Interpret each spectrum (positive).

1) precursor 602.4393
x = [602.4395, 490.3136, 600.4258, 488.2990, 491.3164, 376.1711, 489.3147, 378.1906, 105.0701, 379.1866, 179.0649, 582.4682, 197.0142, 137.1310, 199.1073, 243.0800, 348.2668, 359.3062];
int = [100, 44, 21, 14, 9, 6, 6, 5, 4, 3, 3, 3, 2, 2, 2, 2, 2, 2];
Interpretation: Tentative composition C34H61NNaO6+. (p = 0.86). Retention time: 532 s.
Peak formulas, by exact mass: m/z 602.4395 C34H61NNaO6+ (precursor); m/z 490.3136 C26H45NNaO6+ loss of C8H16; m/z 488.2990 C26H43NNaO6+ loss of C8H18; m/z 378.1906 C18H29NNaO6+; m/z 376.1711 C18H27NNaO6+; m/z 105.0701 C8H9+

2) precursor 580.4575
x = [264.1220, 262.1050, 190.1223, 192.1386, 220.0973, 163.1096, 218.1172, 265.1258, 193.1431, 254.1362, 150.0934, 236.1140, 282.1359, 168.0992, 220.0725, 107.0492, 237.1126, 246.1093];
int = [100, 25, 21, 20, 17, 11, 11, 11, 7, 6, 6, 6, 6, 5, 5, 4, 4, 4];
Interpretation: Tentative composition C34H62NO6+. This ion alone may not settle the call. (p = 0.84). Retention time: 532 s.
Peak formulas, by exact mass: m/z 282.1359 C14H20NO5+; m/z 264.1220 C14H18NO4+; m/z 236.1140 C9H18NO6+; m/z 220.0973 C12H14NO3+; m/z 218.1172 C13H16NO2+; m/z 192.1386 C12H18NO+; m/z 190.1223 C12H16NO+

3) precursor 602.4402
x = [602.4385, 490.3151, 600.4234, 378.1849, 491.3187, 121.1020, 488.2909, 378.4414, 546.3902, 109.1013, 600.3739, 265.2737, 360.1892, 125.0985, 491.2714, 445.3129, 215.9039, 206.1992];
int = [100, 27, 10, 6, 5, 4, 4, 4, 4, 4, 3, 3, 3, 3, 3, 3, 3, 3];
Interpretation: Tentative composition C34H61NNaO6+. This scan alone may not settle the call. Retention time: 534 s.

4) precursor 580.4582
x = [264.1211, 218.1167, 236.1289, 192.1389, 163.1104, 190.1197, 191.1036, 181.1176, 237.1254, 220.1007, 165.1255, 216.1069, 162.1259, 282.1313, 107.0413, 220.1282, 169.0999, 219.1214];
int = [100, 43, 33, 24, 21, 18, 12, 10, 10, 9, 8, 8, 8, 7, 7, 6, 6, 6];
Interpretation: Tentative composition C34H62NO6+. This ion alone may not settle the call. Retention time: 534 s.

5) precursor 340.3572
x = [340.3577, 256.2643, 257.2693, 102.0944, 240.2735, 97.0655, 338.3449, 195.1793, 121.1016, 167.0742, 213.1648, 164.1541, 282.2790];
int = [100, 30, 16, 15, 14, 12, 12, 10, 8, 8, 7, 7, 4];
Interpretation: C22H46NO+; most likely C22H45NO as [M+H]+. No structure assigned. Retention time: 539 s.

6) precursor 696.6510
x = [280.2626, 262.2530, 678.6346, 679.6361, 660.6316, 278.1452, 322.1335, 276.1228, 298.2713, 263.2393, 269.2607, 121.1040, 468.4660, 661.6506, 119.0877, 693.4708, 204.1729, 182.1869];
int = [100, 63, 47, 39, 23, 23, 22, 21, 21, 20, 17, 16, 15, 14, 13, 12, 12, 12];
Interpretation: The ion is C43H86NO5+. Retention time: 539 s.

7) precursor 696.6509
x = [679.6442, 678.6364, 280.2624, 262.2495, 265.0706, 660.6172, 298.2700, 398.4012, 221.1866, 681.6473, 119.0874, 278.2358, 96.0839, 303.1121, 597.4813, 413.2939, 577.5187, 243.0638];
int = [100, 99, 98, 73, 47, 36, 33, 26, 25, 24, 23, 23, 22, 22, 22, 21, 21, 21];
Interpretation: The ion is C43H86NO5+. Some main peaks are unassigned, so the spectrum may be mixed. Retention time: 547 s.

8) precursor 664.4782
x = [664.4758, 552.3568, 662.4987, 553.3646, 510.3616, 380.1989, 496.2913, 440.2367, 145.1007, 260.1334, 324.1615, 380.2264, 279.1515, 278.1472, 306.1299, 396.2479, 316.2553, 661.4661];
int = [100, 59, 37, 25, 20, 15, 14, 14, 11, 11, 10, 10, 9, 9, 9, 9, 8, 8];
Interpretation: Tentative composition C38H66NO8+. This scan alone may not settle the call. Retention time: 549 s.

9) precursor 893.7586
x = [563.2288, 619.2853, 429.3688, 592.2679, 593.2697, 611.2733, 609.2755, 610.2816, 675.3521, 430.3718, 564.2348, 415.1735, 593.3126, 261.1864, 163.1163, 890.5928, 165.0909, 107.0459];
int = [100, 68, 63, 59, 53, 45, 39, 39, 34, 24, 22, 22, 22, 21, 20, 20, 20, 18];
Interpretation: Tentative composition C58H101O6+. Some main peaks are unassigned, so the spectrum may be mixed. Retention time: 550 s.

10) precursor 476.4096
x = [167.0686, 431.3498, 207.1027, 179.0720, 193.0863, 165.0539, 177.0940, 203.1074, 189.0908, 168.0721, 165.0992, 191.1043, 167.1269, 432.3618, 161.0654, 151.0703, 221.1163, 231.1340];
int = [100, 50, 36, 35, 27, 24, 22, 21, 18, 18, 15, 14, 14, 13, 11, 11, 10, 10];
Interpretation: Tentative composition C30H54NO3+. Retention time: 555 s.

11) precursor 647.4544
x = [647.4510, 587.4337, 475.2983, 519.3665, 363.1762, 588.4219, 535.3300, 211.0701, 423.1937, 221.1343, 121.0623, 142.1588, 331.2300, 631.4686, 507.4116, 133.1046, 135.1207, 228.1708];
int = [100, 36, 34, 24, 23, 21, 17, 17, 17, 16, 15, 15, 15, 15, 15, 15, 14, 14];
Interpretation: Precursor loses C2H4O2 to 587.4337. By mass alone: 142.1588 C9H20N+. Retention time: 569 s.

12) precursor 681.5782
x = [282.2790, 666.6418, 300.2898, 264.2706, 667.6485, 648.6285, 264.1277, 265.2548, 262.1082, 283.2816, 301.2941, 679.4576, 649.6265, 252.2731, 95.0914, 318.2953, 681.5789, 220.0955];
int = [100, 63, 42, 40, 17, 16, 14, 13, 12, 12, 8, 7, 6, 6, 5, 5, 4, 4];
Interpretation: C40H77N2O6+; most likely C40H76N2O6 as [M+H]+. No structure assigned. This scan alone may not settle the call. (p = 0.73). Retention time: 571 s.
Candidates for C40H76N2O6 [M+H]+, with the chance of each: CCCCCCCCCCCCCC(CC(=O)NC(CCCN)C(=O)O)OC(=O)C(O)CCCCCCCCC1CC1CCCCCC (0.28); CCCCCCCCCCCCCC(CC(=O)NC(CCCN)C(=O)O)OC(=O)CC(O)CCCCCCCC1CC1CCCCCC (0.19); not listed (0.53)
Peak formulas, by exact mass: m/z 681.5789 C40H77N2O6+ (precursor); m/z 300.2898 C18H38NO2+; m/z 282.2790 C18H36NO+; m/z 265.2548 C18H33O+; m/z 264.2706 C18H34N+; m/z 262.1082 C14H16NO4+; m/z 220.0955 C12H14NO3+

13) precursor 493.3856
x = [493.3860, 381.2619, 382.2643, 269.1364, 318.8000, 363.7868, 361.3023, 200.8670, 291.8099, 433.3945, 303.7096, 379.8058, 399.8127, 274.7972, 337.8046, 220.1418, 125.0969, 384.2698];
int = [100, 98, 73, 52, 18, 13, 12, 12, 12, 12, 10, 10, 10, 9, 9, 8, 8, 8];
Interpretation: Tentative composition C28H54NaO5+. This scan alone may not settle the call. Retention time: 573 s.

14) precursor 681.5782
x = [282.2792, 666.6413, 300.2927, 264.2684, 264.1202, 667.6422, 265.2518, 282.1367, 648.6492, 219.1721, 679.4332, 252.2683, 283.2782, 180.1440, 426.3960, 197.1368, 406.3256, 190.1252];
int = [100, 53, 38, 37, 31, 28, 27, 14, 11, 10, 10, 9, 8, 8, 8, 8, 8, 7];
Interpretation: Tentative composition C40H77N2O6+. Retention time: 574 s.

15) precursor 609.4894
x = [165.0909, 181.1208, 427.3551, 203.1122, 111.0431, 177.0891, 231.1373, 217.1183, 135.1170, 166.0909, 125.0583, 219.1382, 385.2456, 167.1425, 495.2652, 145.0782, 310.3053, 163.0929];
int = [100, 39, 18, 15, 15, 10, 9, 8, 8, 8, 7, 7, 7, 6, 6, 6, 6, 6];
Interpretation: Tentative composition C40H65O4+. (p = 0.58). Retention time: 578 s.
Peak formulas, by exact mass: m/z 427.3551 C29H47O2+ loss of C11H18O2; m/z 231.1373 C15H19O2+; m/z 219.1382 C14H19O2+; m/z 167.1425 C11H19O+; m/z 165.0909 C10H13O2+; m/z 135.1170 C10H15+; m/z 111.0431 C6H7O2+

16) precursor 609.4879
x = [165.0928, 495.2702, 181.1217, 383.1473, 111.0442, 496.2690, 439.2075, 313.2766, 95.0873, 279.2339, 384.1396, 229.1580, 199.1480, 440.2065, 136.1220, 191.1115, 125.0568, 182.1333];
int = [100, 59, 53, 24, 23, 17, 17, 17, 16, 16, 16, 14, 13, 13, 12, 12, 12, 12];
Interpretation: Tentative composition C40H65O4+. Some main peaks are unassigned, so the spectrum may be mixed. Retention time: 579 s.

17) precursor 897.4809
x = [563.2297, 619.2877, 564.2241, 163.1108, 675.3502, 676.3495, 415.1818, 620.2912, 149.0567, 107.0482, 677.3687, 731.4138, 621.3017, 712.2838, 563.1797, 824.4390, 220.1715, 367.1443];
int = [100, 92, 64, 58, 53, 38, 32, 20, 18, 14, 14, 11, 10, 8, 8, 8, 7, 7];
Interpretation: Tentative composition C53H69O12+. (p = 0.57). Retention time: 586 s.
Candidates for C53H68O12 [M+H]+, with the chance of each: CC(C)(C)c1cc(CCC(=O)OCC(COC(=O)CCc2ccc(O)cc2)(COC(=O)CCc2ccc(O)cc2)COC(=O)CCc2cc(C(C)(C)C)c(O)c(C(C)(C)C)c2)ccc1O (in silico) (0.14); not listed (0.86)
Peak formulas, by exact mass: m/z 677.3687 C40H53O9+; m/z 676.3495 C36H52O12+•; m/z 675.3502 C40H51O9+; m/z 621.3017 C36H45O9+; m/z 619.2877 C36H43O9+; m/z 564.2241 C28H36O12+•; m/z 563.2297 C32H35O9+; m/z 415.1818 C16H31O12+; m/z 163.1108 C11H15O+; m/z 107.0482 C7H7O+

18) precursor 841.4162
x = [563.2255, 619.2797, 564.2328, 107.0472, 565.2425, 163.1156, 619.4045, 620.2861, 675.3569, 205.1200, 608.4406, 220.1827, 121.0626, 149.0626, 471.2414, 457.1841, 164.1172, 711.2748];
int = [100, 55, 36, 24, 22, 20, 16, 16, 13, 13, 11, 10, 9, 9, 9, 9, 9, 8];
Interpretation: Tentative composition C49H61O12+. This scan alone may not settle the call. (p = 0.76). Retention time: 586 s.
Candidates for C49H60O12 [M+H]+, with the chance of each: CC(C)(C)c1cc(CCC(=O)OCC(COC(=O)CCc2ccc(O)cc2)(COC(=O)CCc2ccc(O)cc2)COC(=O)CCc2ccc(O)cc2)cc(C(C)(C)C)c1O (0.14); not listed (0.86)
Peak formulas, by exact mass: m/z 675.3569 C40H51O9+ loss of C9H10O3; m/z 619.4045 C39H55O6+; m/z 619.2797 C32H43O12+; m/z 565.2425 C32H37O9+; m/z 564.2328 C32H36O9+•; m/z 563.2255 C32H35O9+; m/z 457.1841 C25H29O8+; m/z 220.1827 C15H24O+•

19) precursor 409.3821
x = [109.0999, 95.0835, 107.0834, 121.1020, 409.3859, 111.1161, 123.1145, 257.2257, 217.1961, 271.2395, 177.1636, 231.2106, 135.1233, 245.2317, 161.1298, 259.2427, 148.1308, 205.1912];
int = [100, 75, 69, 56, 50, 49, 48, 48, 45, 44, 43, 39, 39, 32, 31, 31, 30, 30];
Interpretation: Tentative composition C30H49+. Some main peaks are unassigned, so the spectrum may be mixed. Retention time: 587 s.

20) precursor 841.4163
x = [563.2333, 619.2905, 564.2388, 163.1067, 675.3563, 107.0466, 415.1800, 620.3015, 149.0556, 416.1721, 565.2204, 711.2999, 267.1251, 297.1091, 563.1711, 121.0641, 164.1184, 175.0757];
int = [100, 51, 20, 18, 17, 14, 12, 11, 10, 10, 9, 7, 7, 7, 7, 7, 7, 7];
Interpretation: The ion is C49H61O12+. Some main peaks are unassigned, so the spectrum may be mixed. Retention time: 587 s.

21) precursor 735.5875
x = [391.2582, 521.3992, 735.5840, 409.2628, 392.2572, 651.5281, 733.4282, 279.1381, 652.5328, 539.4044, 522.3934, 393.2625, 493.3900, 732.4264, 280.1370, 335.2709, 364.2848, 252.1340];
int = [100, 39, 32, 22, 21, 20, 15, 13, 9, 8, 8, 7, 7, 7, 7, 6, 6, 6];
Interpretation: Tentative composition C43H79N2O7+. (p = 0.59). Retention time: 588 s.
Peak formulas, by exact mass: m/z 735.5840 C43H79N2O7+ (precursor); m/z 651.5281 C38H71N2O6+ loss of C5H8O; m/z 539.4044 C30H55N2O6+ loss of C13H24O; m/z 521.3992 C30H53N2O5+; m/z 493.3900 C30H53O5+; m/z 392.2572 C26H34NO2+; m/z 391.2582 C22H35N2O4+; m/z 364.2848 C22H38NO3+; m/z 279.1381 C19H19O2+

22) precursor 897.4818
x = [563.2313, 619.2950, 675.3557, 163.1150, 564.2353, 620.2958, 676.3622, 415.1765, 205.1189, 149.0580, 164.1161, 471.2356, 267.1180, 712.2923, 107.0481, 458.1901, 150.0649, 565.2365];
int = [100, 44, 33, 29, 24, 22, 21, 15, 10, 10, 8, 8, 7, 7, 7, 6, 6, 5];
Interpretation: Tentative composition C53H69O12+. (p = 0.57). Retention time: 588 s.
Candidates for C53H68O12 [M+H]+, with the chance of each: CC(C)(C)c1cc(CCC(=O)OCC(COC(=O)CCc2ccc(O)cc2)(COC(=O)CCc2ccc(O)cc2)COC(=O)CCc2cc(C(C)(C)C)c(O)c(C(C)(C)C)c2)ccc1O (in silico) (0.14); not listed (0.86)
Peak formulas, by exact mass: m/z 676.3622 C40H52O9+•; m/z 675.3557 C40H51O9+; m/z 620.2958 C36H44O9+•; m/z 619.2950 C36H43O9+; m/z 563.2313 C32H35O9+; m/z 415.1765 C23H27O7+; m/z 267.1180 C21H15+; m/z 107.0481 C7H7O+

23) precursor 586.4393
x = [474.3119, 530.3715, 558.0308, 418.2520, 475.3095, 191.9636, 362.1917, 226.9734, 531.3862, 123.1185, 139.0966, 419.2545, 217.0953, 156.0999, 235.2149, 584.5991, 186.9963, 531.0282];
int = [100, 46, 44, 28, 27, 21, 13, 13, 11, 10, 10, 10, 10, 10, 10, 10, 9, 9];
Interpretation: Tentative composition C36H61NO3P+. This scan alone may not settle the call. Retention time: 589 s.

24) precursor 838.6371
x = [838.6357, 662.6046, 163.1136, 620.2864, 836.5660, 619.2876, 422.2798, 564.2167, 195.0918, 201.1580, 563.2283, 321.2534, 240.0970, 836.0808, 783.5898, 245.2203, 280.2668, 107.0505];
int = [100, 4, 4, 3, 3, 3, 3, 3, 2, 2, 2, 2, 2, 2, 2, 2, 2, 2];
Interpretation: Tentative composition C46H89NNaO10+. This ion alone may not settle the call. Retention time: 594 s.

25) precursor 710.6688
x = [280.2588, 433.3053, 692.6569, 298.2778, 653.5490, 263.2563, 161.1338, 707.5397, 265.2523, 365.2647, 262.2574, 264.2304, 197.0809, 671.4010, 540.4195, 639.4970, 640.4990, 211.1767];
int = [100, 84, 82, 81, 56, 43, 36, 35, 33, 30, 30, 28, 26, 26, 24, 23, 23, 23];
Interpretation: Tentative composition C44H88NO5+. Some main peaks are unassigned, so the spectrum may be mixed. Retention time: 611 s.

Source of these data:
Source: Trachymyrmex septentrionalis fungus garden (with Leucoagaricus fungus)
Acquired on: maXis
Extract: dichloromethane-methanol 2:1
Health: healthy
Material: fungus garden
Method: UPLC C18 reversed phase, maXis Q-TOF, ESI positive
Latitude and longitude as deposited: 34.41 N, 78.98 W
Setting: North Carolina (colony collection site)
Project: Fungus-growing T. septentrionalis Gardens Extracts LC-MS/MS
